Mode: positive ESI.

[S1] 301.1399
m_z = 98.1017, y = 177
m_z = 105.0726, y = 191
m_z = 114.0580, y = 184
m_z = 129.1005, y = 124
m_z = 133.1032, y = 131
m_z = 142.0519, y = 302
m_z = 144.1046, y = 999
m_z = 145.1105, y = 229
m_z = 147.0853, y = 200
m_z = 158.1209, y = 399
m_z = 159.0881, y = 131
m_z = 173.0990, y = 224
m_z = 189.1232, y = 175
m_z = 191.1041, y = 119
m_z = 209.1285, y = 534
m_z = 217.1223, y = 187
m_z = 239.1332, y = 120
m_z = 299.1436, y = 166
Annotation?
No annotation. RT = 2.6 min

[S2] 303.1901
m_z = 98.0996, y = 139
m_z = 99.1052, y = 45
m_z = 102.0584, y = 67
m_z = 109.0342, y = 50
m_z = 116.0704, y = 50, assignment = C5H10NO2+ loss of C9H17NO3
m_z = 119.0895, y = 45
m_z = 120.0842, y = 44
m_z = 135.0833, y = 43
m_z = 142.0862, y = 44, assignment = C7H12NO2+ loss of C7H15NO3
m_z = 144.1032, y = 397, assignment = C7H14NO2+ loss of C7H13NO3
m_z = 145.1075, y = 42
m_z = 147.1218, y = 52
m_z = 157.0940, y = 49
m_z = 158.1181, y = 999, assignment = C8H16NO2+ loss of C6H11NO3
m_z = 159.1206, y = 94
m_z = 171.1128, y = 38
m_z = 181.0889, y = 55
m_z = 209.1286, y = 36
What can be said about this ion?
C14H27N2O5+; most likely C14H26N2O5 as [M+H]+. No structure assigned. Class: Carboxylic acids and derivatives. RT = 2.6 min

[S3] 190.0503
m_z = 116.0523, y = 134
m_z = 117.0551, y = 18
m_z = 134.0623, y = 44
m_z = 144.0470, y = 127
m_z = 145.0475, y = 21
m_z = 162.0563, y = 999, assignment = C9H8NO2+ loss of CO
m_z = 163.0600, y = 127
m_z = 190.0517, y = 31, assignment = C10H8NO3+ precursor
Which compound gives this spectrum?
Ion formula probably C10H8NO3+. A better scan would help confirm this. RT = 1.3 min.
Possible structures for C10H7NO3 [M+H]+ (probability): Kynurenic acid, O=C(O)c1cc(=O)c2ccccc2[nH]1, p=0.13; 8-hydroxy-2-quinolinecarboxylic acid, O=C(O)c1ccc2cccc(O)c2n1, p=0.03; something else, p=0.84

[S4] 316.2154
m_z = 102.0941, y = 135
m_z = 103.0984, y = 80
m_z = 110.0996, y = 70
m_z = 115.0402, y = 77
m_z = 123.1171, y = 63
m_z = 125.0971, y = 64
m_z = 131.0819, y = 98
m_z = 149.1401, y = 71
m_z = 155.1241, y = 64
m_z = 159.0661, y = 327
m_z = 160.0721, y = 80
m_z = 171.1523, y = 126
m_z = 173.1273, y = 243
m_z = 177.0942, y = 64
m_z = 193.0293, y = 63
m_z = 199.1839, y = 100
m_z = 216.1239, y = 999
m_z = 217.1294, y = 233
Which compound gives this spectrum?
Fragments with one fitting formula: 149.1401 C5H17N4O+, 125.0971 C8H13O+, 123.1171 C9H15+, 115.0402 C5H7O3+, 103.0984 C3H11N4+. RT = 1.5 min

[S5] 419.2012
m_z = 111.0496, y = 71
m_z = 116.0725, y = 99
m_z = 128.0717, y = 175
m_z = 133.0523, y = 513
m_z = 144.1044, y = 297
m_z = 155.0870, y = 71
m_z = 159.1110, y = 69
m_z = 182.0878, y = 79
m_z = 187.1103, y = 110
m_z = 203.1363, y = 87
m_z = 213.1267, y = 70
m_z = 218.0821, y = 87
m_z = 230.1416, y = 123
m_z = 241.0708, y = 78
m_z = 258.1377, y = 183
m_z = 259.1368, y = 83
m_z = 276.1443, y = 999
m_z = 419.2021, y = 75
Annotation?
Fragments with one fitting formula: 155.0870 C12H11+, 128.0717 C6H10NO2+. RT = 2.4 min

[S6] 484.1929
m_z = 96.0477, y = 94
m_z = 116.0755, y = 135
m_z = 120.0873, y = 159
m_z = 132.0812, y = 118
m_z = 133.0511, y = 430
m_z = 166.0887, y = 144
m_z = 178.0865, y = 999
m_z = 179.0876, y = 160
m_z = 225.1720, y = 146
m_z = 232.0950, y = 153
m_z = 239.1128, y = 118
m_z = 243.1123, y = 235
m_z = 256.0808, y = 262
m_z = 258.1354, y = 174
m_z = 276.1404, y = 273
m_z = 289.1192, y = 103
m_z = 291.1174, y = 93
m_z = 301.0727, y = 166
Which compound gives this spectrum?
Fragments with one fitting formula: 132.0812 C9H10N+. RT = 2.5 min

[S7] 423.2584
m_z = 98.0658, y = 105
m_z = 116.0754, y = 165
m_z = 120.0838, y = 144
m_z = 126.0538, y = 82
m_z = 133.0496, y = 86, assignment = C5H9O4+
m_z = 136.0768, y = 92, assignment = C8H10NO+
m_z = 140.0824, y = 88, assignment = C6H10N3O+
m_z = 167.1125, y = 147
m_z = 183.1222, y = 105
m_z = 183.1479, y = 207
m_z = 195.1134, y = 212, assignment = C10H15N2O2+
m_z = 196.1117, y = 120, assignment = C11H16O3+•
m_z = 197.1296, y = 79, assignment = C10H17N2O2+
m_z = 211.1452, y = 318, assignment = C11H19N2O2+
m_z = 213.1238, y = 999, assignment = C10H17N2O3+
m_z = 310.1794, y = 409
m_z = 313.2029, y = 75
m_z = 331.2156, y = 127, assignment = C18H27N4O2+ loss of C3H8O3
Annotation?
Ion formula probably C21H35N4O5+. RT = 2.2 min

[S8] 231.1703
m_z = 99.9956, y = 60
m_z = 116.0717, y = 999, assignment = C5H10NO2+ loss of C6H13NO
m_z = 117.0767, y = 116
m_z = 121.0630, y = 70
m_z = 132.1055, y = 95
m_z = 133.0347, y = 64
m_z = 133.1104, y = 60
m_z = 142.0731, y = 70
m_z = 152.0713, y = 94
m_z = 168.0872, y = 80
m_z = 170.1052, y = 58
m_z = 178.9960, y = 62
m_z = 181.0592, y = 63
m_z = 185.1392, y = 77
m_z = 186.0129, y = 57
m_z = 191.1530, y = 60
m_z = 205.0405, y = 64
m_z = 216.1667, y = 58
What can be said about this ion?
Ion formula probably C11H23N2O3+. A better scan would help confirm this. RT = 1.2 min

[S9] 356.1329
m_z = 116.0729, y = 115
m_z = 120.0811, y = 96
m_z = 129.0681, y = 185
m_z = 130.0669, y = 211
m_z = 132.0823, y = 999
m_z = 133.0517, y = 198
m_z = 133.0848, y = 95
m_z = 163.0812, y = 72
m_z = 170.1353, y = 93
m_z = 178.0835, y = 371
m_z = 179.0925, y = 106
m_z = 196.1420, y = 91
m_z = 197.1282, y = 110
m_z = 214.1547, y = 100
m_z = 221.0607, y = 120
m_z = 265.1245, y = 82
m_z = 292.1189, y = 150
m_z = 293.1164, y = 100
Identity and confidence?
Losses from the precursor: CH2O2 + H2O to 292.1189. Fragments with one fitting formula: 132.0823 C9H10N+, 130.0669 C9H8N+, 120.0811 C8H10N+. RT = 1.1 min

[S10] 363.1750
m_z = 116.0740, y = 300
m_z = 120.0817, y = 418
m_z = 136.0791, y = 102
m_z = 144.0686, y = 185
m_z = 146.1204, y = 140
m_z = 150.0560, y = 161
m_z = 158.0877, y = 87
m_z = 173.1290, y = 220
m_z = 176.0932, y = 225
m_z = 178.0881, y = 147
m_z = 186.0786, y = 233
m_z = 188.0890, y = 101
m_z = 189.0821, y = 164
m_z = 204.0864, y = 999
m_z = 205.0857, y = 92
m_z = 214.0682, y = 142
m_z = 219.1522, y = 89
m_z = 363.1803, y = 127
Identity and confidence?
Fragments with one fitting formula: 120.0817 C8H10N+. RT = 2.6 min

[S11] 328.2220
m_z = 101.0750, y = 65
m_z = 107.0830, y = 67, assignment = C3H11N2O2+
m_z = 116.0718, y = 544, assignment = C5H10NO2+
m_z = 117.0806, y = 58
m_z = 120.0445, y = 61, assignment = C7H6NO+
m_z = 120.0836, y = 126
m_z = 147.0801, y = 77
m_z = 163.1125, y = 124, assignment = C11H15O+ loss of C5H15N3O3
m_z = 165.0589, y = 59
m_z = 170.1194, y = 66, assignment = C9H16NO2+ loss of C7H14N2O2
m_z = 185.1646, y = 999, assignment = C10H21N2O+ loss of C6H9NO3
m_z = 186.1708, y = 98
m_z = 187.1475, y = 231
m_z = 213.1603, y = 63, assignment = C11H21N2O2+ loss of C5H9NO2
m_z = 215.1405, y = 97, assignment = C10H19N2O3+ loss of C6H11NO
m_z = 216.1402, y = 154, assignment = C14H18NO+ loss of C2H12N2O3
m_z = 217.1268, y = 70
m_z = 308.2919, y = 70
Annotation?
C16H30N3O4+; most likely C16H29N3O4 as [M+H]+. No structure assigned. Class: Carboxylic acids and derivatives. RT = 2.1 min.
Possible structures for C16H29N3O4 [M+H]+ (probability): Ile-Val-Pro, CCC(C)C(N)C(=O)NC(C(=O)N1CCCC1C(=O)O)C(C)C, p=0.29; Val-Ile-Pro, CCC(C)C(NC(=O)C(N)C(C)C)C(=O)N1CCCC1C(=O)O, p=0.11; Leu-Val-Pro, CC(C)CC(N)C(=O)NC(C(=O)N1CCCC1C(=O)O)C(C)C, p=0.10; Val-Leu-Pro, CC(C)CC(NC(=O)C(N)C(C)C)C(=O)N1CCCC1C(=O)O, p=0.07; something else, p=0.43

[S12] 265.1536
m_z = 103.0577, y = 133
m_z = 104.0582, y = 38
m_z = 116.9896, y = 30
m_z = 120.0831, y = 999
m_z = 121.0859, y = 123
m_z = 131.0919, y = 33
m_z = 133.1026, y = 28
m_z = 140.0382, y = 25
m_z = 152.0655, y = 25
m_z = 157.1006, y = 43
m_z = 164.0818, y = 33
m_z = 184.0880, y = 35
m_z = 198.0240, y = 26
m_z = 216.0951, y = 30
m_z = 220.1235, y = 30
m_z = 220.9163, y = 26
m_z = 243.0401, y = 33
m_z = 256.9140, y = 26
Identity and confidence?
The ion is C14H21N2O3+. A better scan would help confirm this. Much of the strong signal is not assigned to this ion. RT = 1.5 min

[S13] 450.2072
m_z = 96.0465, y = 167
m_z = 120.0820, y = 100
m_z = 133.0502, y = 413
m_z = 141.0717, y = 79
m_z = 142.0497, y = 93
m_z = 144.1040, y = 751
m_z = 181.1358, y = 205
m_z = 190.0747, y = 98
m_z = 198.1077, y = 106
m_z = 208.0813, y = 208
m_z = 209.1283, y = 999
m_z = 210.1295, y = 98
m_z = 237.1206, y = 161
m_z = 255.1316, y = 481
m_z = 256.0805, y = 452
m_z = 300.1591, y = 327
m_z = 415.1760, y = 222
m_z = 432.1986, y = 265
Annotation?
Losses from the precursor: H2O to 432.1986. Fragments with one fitting formula: 120.0820 C8H10N+. RT = 2.3 min

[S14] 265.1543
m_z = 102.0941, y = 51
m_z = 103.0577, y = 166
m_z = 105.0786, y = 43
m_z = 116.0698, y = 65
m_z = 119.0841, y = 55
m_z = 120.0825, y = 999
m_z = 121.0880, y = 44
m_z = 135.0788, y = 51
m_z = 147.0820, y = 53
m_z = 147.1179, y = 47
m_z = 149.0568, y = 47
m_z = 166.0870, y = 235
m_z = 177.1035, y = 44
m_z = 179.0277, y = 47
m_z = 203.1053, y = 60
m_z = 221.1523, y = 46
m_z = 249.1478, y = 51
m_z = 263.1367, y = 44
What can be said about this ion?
The ion is C14H21N2O3+. A better scan would help confirm this. Much of the strong signal is not assigned to this ion. RT = 2.1 min

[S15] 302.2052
m_z = 98.0965, y = 152, assignment = C6H12N+
m_z = 102.0925, y = 83, assignment = C5H12NO+
m_z = 130.0659, y = 115, assignment = C9H8N+ loss of C5H20N2O4
m_z = 130.0890, y = 87
m_z = 131.0824, y = 89, assignment = C5H11N2O2+ loss of C9H17NO2
m_z = 143.1197, y = 514, assignment = C7H15N2O+ loss of C7H13NO3
m_z = 144.1029, y = 999, assignment = C7H14NO2+ loss of C7H14N2O2
m_z = 145.1097, y = 82
m_z = 146.0616, y = 90, assignment = C9H8NO+ loss of C5H20N2O3
m_z = 149.0997, y = 124
m_z = 158.1190, y = 128, assignment = C8H16NO2+ loss of C6H12N2O2
m_z = 159.0878, y = 126
m_z = 163.0363, y = 78
m_z = 175.1145, y = 81
m_z = 189.1312, y = 114
m_z = 203.1144, y = 81
m_z = 205.1211, y = 133, assignment = C11H15N3O+•
m_z = 219.1015, y = 78
Annotation?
Ion formula probably C14H28N3O4+. A better scan would help confirm this. RT = 2.3 min

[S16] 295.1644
m_z = 108.0548, y = 14
m_z = 109.0674, y = 13
m_z = 109.1089, y = 15
m_z = 119.0514, y = 158
m_z = 120.0805, y = 21
m_z = 136.0769, y = 999, assignment = C8H10NO+ loss of C7H13NO3
m_z = 137.0816, y = 102
m_z = 166.0900, y = 12
m_z = 189.0673, y = 10
m_z = 192.0571, y = 12
m_z = 204.0726, y = 12
m_z = 204.1434, y = 16
m_z = 222.0871, y = 11
m_z = 261.1050, y = 12
m_z = 278.1432, y = 15
What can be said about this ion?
C15H23N2O4+; most likely C15H22N2O4 as [M+H]+. No structure assigned. Class: Carboxylic acids and derivatives. A better scan would help confirm this. RT = 1.5 min.
Possible structures for C15H22N2O4 [M+H]+ (probability): H-Tyr-Leu-OH, CC(C)CC(NC(=O)C(N)Cc1ccc(O)cc1)C(=O)O, p=0.12; something else, p=0.88

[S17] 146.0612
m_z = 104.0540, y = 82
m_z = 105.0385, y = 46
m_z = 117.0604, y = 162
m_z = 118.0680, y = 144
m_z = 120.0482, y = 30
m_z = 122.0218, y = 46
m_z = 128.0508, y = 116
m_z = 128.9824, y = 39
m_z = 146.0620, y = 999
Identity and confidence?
Losses from the precursor: H2O to 128.0508, CO to 118.0680. Fragments with one fitting formula: 128.0508 C9H6N+. RT = 1.1 min

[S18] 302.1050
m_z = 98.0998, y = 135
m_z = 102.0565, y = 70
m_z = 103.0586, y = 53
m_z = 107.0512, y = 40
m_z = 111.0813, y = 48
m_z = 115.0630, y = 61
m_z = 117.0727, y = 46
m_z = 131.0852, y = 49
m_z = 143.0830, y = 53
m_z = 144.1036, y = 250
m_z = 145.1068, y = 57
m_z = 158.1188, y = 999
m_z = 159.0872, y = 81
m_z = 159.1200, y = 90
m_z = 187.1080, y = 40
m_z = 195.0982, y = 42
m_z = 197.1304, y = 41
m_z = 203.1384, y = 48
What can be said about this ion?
Fragments with one fitting formula: 158.1188 C8H16NO2+, 144.1036 C7H14NO2+, 102.0565 C4H8NO2+. Candidate ion formulas, none certain: C13H20NO5S+, score 0.26. RT = 2.6 min

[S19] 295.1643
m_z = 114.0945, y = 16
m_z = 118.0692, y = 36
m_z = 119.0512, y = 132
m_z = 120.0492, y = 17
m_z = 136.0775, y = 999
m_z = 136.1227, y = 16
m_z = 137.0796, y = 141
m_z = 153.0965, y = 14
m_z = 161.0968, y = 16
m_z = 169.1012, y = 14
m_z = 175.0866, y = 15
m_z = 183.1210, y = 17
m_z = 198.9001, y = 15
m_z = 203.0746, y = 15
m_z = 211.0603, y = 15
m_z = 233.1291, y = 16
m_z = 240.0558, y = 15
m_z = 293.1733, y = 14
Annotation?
The ion is C15H23N2O4+. A better scan would help confirm this. Much of the strong signal is not assigned to this ion. RT = 2.0 min

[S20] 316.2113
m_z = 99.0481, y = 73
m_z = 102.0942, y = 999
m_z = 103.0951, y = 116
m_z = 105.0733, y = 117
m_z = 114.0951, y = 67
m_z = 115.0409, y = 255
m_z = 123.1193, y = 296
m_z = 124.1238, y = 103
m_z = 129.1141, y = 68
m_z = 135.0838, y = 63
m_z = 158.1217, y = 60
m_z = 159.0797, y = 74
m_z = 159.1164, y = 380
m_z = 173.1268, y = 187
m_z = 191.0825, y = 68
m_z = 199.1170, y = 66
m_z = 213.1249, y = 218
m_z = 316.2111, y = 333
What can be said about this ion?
The ion is C16H30NO5+. A better scan would help confirm this. Much of the strong signal is not assigned to this ion. RT = 2.3 min

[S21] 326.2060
m_z = 95.0863, y = 39
m_z = 103.0574, y = 45
m_z = 116.0747, y = 177
m_z = 120.0849, y = 130
m_z = 121.1052, y = 39
m_z = 124.1199, y = 37
m_z = 132.0759, y = 37
m_z = 183.1499, y = 95, assignment = C10H19N2O+ loss of C6H9NO3
m_z = 189.0917, y = 38
m_z = 208.1145, y = 44, assignment = C15H14N+ loss of CH14N2O4
m_z = 211.1446, y = 51, assignment = C11H19N2O2+ loss of C5H9NO2
m_z = 213.1232, y = 999, assignment = C10H17N2O3+ loss of C6H11NO
m_z = 214.1205, y = 78, assignment = C9H16N3O3+ loss of C7H12O
m_z = 215.0775, y = 52
m_z = 223.1015, y = 41
m_z = 233.0806, y = 39
m_z = 275.0921, y = 42
m_z = 309.1405, y = 46
What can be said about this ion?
C16H28N3O4+; most likely C16H27N3O4 as [M+H]+. No structure assigned. RT = 1.1 min.
Possible structures for C16H27N3O4 [M+H]+ (probability): Ile-Pro-Pro, CCC(C)C(N)C(=O)N1CCCC1C(=O)N1CCCC1C(=O)O, p=0.29; Leu-Pro-Pro, CC(C)CC(N)C(=O)N1CCCC1C(=O)N1CCCC1C(=O)O, p=0.12; something else, p=0.59

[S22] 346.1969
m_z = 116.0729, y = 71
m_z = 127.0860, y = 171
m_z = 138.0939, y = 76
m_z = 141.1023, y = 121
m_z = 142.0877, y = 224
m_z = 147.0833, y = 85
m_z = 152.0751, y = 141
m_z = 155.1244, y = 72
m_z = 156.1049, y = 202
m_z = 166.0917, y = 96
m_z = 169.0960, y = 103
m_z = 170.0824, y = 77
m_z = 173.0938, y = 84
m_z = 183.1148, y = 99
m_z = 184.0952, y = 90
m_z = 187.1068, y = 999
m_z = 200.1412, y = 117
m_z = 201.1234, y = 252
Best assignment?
Ion formula probably C15H28N3O6+. A better scan would help confirm this. RT = 2.4 min

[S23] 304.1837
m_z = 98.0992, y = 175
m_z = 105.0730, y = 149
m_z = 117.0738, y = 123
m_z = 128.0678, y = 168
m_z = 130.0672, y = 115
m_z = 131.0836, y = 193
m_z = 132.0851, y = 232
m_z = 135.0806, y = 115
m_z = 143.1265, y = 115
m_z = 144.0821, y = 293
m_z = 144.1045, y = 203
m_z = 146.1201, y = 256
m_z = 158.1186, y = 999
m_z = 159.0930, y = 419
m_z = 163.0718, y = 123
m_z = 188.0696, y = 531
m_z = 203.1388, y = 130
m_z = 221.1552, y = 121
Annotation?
Fragments with one fitting formula: 144.0821 C10H10N+. RT = 2.5 min

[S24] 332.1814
m_z = 98.0618, y = 160
m_z = 120.0805, y = 199, assignment = C8H10N+
m_z = 128.0742, y = 345
m_z = 132.1052, y = 179
m_z = 144.0658, y = 140, assignment = C6H10NO3+ loss of C8H16N2O3
m_z = 144.1035, y = 999, assignment = C7H14NO2+ loss of C7H12N2O4
m_z = 146.1105, y = 76
m_z = 155.0816, y = 185, assignment = C7H11N2O2+ loss of C7H15NO4
m_z = 156.0677, y = 578
m_z = 157.0712, y = 112
m_z = 158.0930, y = 100, assignment = C6H12N3O2+ loss of C8H14O4
m_z = 181.1294, y = 141
m_z = 187.1457, y = 209, assignment = C9H19N2O2+ loss of C5H7NO4
m_z = 208.1437, y = 81
m_z = 209.1308, y = 615, assignment = C11H17N2O2+ loss of C3H9NO4
m_z = 255.1375, y = 245
m_z = 314.1636, y = 224
m_z = 315.1801, y = 87
Identity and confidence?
C14H26N3O6+; most likely C14H25N3O6 as [M+H]+. No structure assigned. A better scan would help confirm this. RT = 2.3 min

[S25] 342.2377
m_z = 109.0699, y = 68
m_z = 116.0729, y = 888
m_z = 121.0725, y = 87
m_z = 123.0778, y = 97, assignment = C3H11N2O3+
m_z = 129.1048, y = 72
m_z = 130.0885, y = 102
m_z = 131.0867, y = 66, assignment = C10H11+
m_z = 157.1029, y = 78, assignment = C12H13+ loss of C5H19N3O4
m_z = 163.0716, y = 86, assignment = C5H11N2O4+ loss of C12H21N
m_z = 173.1352, y = 72
m_z = 177.0910, y = 138, assignment = C11H13O2+ loss of C6H19N3O2
m_z = 199.1813, y = 999, assignment = C11H23N2O+ loss of C6H9NO3
m_z = 201.1276, y = 104, assignment = C14H17O+ loss of C3H15N3O3
m_z = 213.0941, y = 84
m_z = 227.1358, y = 92
m_z = 229.1536, y = 197
m_z = 323.1497, y = 78
m_z = 340.1447, y = 67
Annotation?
C17H32N3O4+; most likely C17H31N3O4 as [M+H]+. No structure assigned. A better scan would help confirm this. RT = 2.6 min.
Possible structures for C17H31N3O4 [M+H]+ (probability): Ile-Ile-Pro, CCC(C)C(N)C(=O)NC(C(=O)N1CCCC1C(=O)O)C(C)CC, p=0.16; Ile-Leu-Pro, CCC(C)C(N)C(=O)NC(CC(C)C)C(=O)N1CCCC1C(=O)O, p=0.16; Leu-Leu-Pro, CC(C)CC(N)C(=O)NC(CC(C)C)C(=O)N1CCCC1C(=O)O, p=0.07; Leu-Ile-Pro, CCC(C)C(NC(=O)C(N)CC(C)C)C(=O)N1CCCC1C(=O)O, p=0.06; something else, p=0.55

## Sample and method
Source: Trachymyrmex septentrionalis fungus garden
Mass spectrometer: maXis
Sample metadata: extract: dichloromethane:methanol 2:1; material: fungus garden; time: day 0; treatment: PBS control
Data set: Trachymyrmex septentrionalis fungus garden - time-course colonization with JKS1884
Repository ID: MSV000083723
